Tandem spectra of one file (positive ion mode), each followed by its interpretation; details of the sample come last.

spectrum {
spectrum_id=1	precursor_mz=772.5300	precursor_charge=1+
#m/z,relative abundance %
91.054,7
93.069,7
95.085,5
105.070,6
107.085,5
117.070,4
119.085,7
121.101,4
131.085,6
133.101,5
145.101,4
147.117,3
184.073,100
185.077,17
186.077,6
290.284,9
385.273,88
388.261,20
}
Small ions: 133.101 C10H13+, 131.085 C10H11+, 119.085 C9H11+, 105.070 C8H9+, 95.085 C7H11+, 93.069 C7H9+, 91.054 C7H7+. Formula: undetermined. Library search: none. RT 3154 s.

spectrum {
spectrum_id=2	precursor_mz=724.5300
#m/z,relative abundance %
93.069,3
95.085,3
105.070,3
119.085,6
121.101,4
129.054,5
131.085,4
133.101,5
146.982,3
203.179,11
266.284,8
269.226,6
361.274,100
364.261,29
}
Small ions: 119.085 C9H11+. Formula: undetermined. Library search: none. RT 3375 s.

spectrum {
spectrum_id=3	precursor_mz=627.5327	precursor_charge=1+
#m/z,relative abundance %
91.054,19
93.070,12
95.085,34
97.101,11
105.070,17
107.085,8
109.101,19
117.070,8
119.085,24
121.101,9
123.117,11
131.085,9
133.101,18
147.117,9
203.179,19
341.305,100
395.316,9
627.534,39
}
Small ions: 147.117 C11H15+, 133.101 C10H13+, 131.085 C10H11+, 123.117 C9H15+, 121.101 C9H13+, 119.085 C9H11+, 117.070 C9H9+, 109.101 C8H13+, 107.085 C8H11+, 105.070 C8H9+, 97.101 C7H13+, 95.085 C7H11+, 93.070 C7H9+, 91.054 C7H7+. Commonly read as 91.054 (benzyl or tropylium), though other structures fit. Formula: undetermined. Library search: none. RT 2921 s.

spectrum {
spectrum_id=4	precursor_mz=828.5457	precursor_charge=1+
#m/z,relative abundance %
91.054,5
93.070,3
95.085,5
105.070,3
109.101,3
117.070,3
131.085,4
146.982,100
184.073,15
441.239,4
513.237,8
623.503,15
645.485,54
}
Small ions: 95.085 C7H11+, 91.054 C7H7+. Formula: undetermined. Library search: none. RT 3158 s.

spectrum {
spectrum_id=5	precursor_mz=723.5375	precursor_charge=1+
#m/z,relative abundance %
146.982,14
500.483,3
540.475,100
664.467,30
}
Formula: undetermined. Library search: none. RT 2778 s.

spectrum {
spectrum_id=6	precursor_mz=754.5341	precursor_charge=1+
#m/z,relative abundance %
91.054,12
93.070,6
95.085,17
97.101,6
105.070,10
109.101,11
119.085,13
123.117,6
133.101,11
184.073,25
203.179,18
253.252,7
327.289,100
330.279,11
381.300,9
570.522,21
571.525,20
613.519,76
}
Small ions: 133.101 C10H13+, 123.117 C9H15+, 119.085 C9H11+, 109.101 C8H13+, 105.070 C8H9+, 97.101 C7H13+, 95.085 C7H11+, 93.070 C7H9+, 91.054 C7H7+. Formula: undetermined. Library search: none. RT 3315 s.

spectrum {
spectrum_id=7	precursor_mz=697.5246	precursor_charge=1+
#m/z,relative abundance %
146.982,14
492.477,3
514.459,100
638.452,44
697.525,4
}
Formula: undetermined. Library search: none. RT 2693 s.

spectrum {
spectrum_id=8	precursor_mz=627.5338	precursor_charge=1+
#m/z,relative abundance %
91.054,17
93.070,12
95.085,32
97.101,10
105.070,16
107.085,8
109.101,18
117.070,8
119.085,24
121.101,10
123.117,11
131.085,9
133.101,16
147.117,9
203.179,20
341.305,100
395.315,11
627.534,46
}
Small ions: 147.117 C11H15+, 133.101 C10H13+, 131.085 C10H11+, 123.117 C9H15+, 121.101 C9H13+, 119.085 C9H11+, 117.070 C9H9+, 109.101 C8H13+, 107.085 C8H11+, 105.070 C8H9+, 97.101 C7H13+, 95.085 C7H11+, 93.070 C7H9+, 91.054 C7H7+. Commonly read as 91.054 (benzyl or tropylium), though other structures fit. Formula: undetermined. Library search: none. RT 2986 s.

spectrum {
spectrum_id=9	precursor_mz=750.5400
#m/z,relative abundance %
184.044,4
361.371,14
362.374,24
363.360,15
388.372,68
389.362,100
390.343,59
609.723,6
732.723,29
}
Formula: undetermined. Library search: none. RT 3203 s.

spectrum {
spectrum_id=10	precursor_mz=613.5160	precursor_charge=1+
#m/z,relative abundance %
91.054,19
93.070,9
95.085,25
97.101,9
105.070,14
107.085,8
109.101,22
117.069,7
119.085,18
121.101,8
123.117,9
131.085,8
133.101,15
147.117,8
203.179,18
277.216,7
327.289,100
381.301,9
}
Small ions: 147.117 C11H15+, 133.101 C10H13+, 131.085 C10H11+, 123.117 C9H15+, 121.101 C9H13+, 119.085 C9H11+, 117.069 C9H9+, 109.101 C8H13+, 107.085 C8H11+, 105.070 C8H9+, 97.101 C7H13+, 95.085 C7H11+, 93.070 C7H9+, 91.054 C7H7+. Commonly read as 91.054 (benzyl or tropylium), though other structures fit. Formula: undetermined. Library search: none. RT 2722 s.

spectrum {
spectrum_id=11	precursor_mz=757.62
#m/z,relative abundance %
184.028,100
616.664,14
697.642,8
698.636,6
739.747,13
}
Formula: undetermined. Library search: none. RT 3393 s.

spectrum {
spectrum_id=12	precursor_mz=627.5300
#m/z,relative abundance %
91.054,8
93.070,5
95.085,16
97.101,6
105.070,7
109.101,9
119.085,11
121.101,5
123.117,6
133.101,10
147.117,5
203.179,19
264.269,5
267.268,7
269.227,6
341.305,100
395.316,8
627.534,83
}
Small ions: 133.101 C10H13+, 123.117 C9H15+, 121.101 C9H13+, 119.085 C9H11+, 109.101 C8H13+, 105.070 C8H9+, 97.101 C7H13+, 95.085 C7H11+, 93.070 C7H9+, 91.054 C7H7+. Formula: undetermined. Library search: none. RT 3049 s.

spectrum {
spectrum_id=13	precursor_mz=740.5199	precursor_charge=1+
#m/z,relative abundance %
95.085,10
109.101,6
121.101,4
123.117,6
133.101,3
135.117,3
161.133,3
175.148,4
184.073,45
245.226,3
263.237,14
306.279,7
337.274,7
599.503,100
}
Small ions: 123.117 C9H15+, 109.101 C8H13+, 95.085 C7H11+. Formula: undetermined. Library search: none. RT 3088 s.

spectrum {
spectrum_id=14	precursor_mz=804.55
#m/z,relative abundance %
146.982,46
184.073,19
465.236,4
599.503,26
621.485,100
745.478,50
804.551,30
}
Formula: undetermined. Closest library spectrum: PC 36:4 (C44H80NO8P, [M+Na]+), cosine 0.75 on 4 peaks; too weak to name it. RT 3062 s.

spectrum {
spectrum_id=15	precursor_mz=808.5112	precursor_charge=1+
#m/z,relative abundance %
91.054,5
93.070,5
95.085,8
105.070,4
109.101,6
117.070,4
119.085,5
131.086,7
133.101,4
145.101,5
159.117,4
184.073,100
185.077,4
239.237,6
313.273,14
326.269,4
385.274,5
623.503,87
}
Small ions: 131.086 C10H11+, 119.085 C9H11+, 109.101 C8H13+, 95.085 C7H11+, 91.054 C7H7+. Formula: undetermined. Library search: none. RT 2630 s.

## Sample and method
Organism: Papio anubis
Acquired on: LTQ Orbitrap Velos (Thermo Scientific)
Material: fetal cardiac tissue
Project: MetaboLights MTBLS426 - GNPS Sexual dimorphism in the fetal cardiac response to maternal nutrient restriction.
